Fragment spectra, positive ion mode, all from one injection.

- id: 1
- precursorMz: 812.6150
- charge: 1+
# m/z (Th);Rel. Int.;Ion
184.0734;100;C5H15NO4P+
812.6177;2;C46H87NO8P+ (precursor)
86.0964;2;
-> Likely formula C46H86NO8P ([M+H]+, ion C46H87NO8P+). Class: Glycerophospholipids.

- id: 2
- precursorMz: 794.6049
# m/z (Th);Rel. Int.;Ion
184.0735;100;C5H15NO4P+
132.1383;5;C7H18NO+
86.0965;3;
653.5513;2;
794.6125;2;C46H85NO7P+ (precursor)
-> Likely formula C46H84NO7P ([M+H]+, ion C46H85NO7P+).

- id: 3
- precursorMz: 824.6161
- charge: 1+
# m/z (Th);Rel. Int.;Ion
184.0734;100;C5H15NO4P+
86.0962;3;
131.1587;2;
162.9558;2;
712.0878;2;
370.2026;2;
318.1662;2;
-> Best ion formula, uncertain: C47H87NO8P+.

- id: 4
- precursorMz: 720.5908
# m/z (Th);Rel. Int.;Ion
579.5260;100;
184.0734;37;C5H15NO4P+
578.5227;16;
577.5193;9;C37H69O4+
95.0856;5;C7H11+
81.0700;3;
109.1013;3;
83.0856;3;
265.2528;3;
71.0857;3;
57.0702;3;
266.2550;3;
240.2404;2;
97.1012;2;
239.2370;2;
69.0702;2;
85.1013;2;
123.1168;2;
67.0545;2;
121.1012;1;
59.0607;1;
580.5289;1;
111.1166;1;
110.1043;1;
267.2598;1;
720.5917;1;C40H83NO7P+ (precursor)
136.1205;1;
-> Likely formula C40H82NO7P ([M+H]+, ion C40H83NO7P+).

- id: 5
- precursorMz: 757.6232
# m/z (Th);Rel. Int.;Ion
184.0735;100;C5H15NO4P+
616.5381;3;
86.0966;2;
-> Likely formula C43H85N2O6P ([M+H]+, ion C43H86N2O6P+).

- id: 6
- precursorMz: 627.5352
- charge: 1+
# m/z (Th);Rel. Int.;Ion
341.3060;100;C21H41O3+
627.5367;73;C41H71O4+ (precursor)
95.0857;53;C7H11+
81.0700;21;C6H9+
83.0855;18;C6H11+
119.0859;18;C9H11+
109.1013;17;C8H13+
57.0703;14;C4H9+
71.0858;14;C5H11+
69.0700;13;C5H9+
67.0545;12;C5H7+
85.1010;10;C6H13+
105.0700;10;C8H9+
93.0697;9;C7H9+
407.9498;9;
468.9271;9;
218.2188;9;
184.0717;8;
-> Best ion formula, uncertain: C41H71O4+.

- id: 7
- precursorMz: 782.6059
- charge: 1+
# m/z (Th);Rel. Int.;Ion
184.0734;100;C5H15NO4P+
641.5551;12;
599.4946;3;
86.0965;3;
146.9821;3;
577.5161;2;
179.9826;2;
335.7973;2;
390.1005;1;
135.0789;1;
715.5974;1;
428.4195;1;
136.8967;1;
-> Best ion formula, uncertain: C45H85NO7P+.

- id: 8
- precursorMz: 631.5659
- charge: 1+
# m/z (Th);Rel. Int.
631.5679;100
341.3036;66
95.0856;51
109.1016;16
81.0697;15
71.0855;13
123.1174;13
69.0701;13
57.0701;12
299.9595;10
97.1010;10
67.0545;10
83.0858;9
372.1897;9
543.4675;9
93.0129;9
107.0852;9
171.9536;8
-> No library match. No formula scored well. By mass alone: 123.1174 C9H15+, 109.1016 C8H13+, 107.0852 C8H11+, 97.1010 C7H13+, 95.0856 C7H11+, 83.0858 C6H11+, 81.0697 C6H9+, 71.0855 C5H11+, 69.0701 C5H9+, 67.0545 C5H7+, 57.0701 C4H9+.

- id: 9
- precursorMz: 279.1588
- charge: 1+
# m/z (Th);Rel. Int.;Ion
149.0235;100;C8H5O3+
57.0701;5;C4H9+
191.0689;1;
71.0857;1;
167.0339;1;
65.9230;1;
-> [M+H]+ of C16H22O4; best candidate, uncertain: MEHP, CCCCC(CC)COC(=O)c1ccccc1C(=O)O.
Chance of each structure for C16H22O4 [M+H]+: MEHP, CCCCC(CC)COC(=O)c1ccccc1C(=O)O, p=0.66; Octyl hydrogen phthalate, CCCCCCCCOC(=O)c1ccccc1C(=O)O, p=0.04; other, p=0.30

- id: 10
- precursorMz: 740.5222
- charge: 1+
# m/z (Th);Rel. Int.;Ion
164.0082;100;C2H8NNaO4P+
599.5020;74;C37H68NaO4+
120.9663;19;
697.4766;18;C37H71NaO8P+ (C2H5N lost)
740.5164;17;C39H76NNaO8P+ (precursor)
446.0349;11;
549.0149;10;
83.9980;10;
168.8242;10;
446.8748;9;
-> Likely formula C39H76NO8P ([M+Na]+, ion C39H76NNaO8P+). A better scan would help confirm this.

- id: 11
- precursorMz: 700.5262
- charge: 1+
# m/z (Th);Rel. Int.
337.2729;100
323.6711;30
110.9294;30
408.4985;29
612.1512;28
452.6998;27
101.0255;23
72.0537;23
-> Best ion formula, uncertain: C39H75NO7P+.

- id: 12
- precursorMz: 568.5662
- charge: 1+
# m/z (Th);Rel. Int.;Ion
568.5671;100;C36H74NO3+ (precursor)
284.2947;14;C18H38NO+
311.2946;7;C20H39O2+
283.2645;5;C18H35O2+
99.0316;4;
290.8432;4;
-> A weak lead: Cer 36:0;O2, C36H73NO3, [M+H]+.

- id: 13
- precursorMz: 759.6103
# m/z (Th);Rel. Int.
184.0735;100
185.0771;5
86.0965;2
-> Best ion formula, uncertain: C43H85NO7P+.

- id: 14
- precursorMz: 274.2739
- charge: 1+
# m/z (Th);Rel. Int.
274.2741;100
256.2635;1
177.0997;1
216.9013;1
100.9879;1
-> Best ion formula, uncertain: C16H36NO2+.

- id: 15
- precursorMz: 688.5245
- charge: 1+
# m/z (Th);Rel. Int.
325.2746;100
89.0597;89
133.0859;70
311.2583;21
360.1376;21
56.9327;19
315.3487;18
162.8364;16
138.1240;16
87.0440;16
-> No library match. No formula scored well. By mass alone: 133.0859 C6H13O3+, 89.0597 C4H9O2+, 87.0440 C4H7O2+. Possible markers: 133.0859 (polyethylene glycol unit), 89.0597 (polyethylene glycol unit).

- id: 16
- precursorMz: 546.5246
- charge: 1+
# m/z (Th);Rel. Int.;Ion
262.2525;100;C18H32N+
280.2641;7;C18H34NO+
250.2516;5;
184.0739;4;
100.9801;4;
126.0372;4;
396.2818;4;
417.7028;4;
97.0655;3;
-> A weak lead: Cer 36:2;O2, C36H69NO3, [M+H-H2O]+.

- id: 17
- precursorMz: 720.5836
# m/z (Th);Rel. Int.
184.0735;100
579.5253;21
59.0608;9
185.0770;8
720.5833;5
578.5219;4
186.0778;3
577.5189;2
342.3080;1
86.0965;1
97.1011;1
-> A weak lead: PC O-32:1, C40H80NO7P, [M+H]+. The selected precursor is its M+2 isotope peak.

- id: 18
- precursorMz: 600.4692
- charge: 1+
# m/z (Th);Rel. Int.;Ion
133.0860;100;C6H13O3+
89.0597;89;C4H9O2+
415.2553;39;C18H39O10+
177.1126;24;C8H17O4+
59.0605;13;
70.9936;10;
249.8334;10;
66.9332;10;
113.0102;10;
63.9159;9;
68.0931;8;
-> Likely Polidocanol, CCCCCCCCCCCCOCCOCCOCCOCCOCCOCCOCCOCCOCCO or a close isomer (C30H62O10, [M+NH4]+).
Chance of each structure for C30H62O10 [M+NH4]+: Polidocanol, CCCCCCCCCCCCOCCOCCOCCOCCOCCOCCOCCOCCOCCO, p=0.70; other, p=0.30

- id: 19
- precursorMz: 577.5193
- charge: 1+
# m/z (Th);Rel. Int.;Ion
577.5203;100;C37H69O4+ (precursor)
95.0856;36;C7H11+
57.0704;24;C4H9+
109.1012;21;C8H13+
83.0853;17;C6H11+
69.0701;15;C5H9+
255.8832;15;
78.9800;15;
-> Best ion formula, uncertain: C37H69O4+.

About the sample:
Sample origin: Homo sapiens
MS platform: Thermo Q Exactive Orbitrap
Extract: butanol-methanol (1:1)
Material: LNCaP AI cells
Strain: LNCaP AI
Method: positive polarity, reversed-phase C18
Sample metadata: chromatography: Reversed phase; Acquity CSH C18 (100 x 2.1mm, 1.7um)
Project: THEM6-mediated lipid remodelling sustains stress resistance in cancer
